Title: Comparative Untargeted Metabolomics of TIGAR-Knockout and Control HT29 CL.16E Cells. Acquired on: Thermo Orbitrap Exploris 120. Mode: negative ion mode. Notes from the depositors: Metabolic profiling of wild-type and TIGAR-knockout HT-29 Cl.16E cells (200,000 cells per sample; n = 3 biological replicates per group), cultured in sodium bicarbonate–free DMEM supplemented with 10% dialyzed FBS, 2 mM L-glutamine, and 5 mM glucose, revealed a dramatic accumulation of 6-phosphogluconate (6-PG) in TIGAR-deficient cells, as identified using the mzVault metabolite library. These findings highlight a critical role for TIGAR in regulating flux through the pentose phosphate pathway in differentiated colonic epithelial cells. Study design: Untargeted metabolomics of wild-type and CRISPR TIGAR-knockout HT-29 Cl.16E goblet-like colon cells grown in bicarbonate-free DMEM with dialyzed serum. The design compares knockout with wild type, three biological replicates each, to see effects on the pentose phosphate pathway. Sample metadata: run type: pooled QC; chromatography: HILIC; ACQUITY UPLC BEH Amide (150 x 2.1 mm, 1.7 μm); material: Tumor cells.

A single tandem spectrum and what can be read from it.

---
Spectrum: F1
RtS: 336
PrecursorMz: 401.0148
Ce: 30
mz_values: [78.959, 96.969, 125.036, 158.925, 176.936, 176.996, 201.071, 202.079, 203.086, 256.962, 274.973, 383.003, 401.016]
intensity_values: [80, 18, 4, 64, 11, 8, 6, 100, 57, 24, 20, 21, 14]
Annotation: The ion is C10H15N2O11P2-. Much of the strong signal is not assigned to this ion.
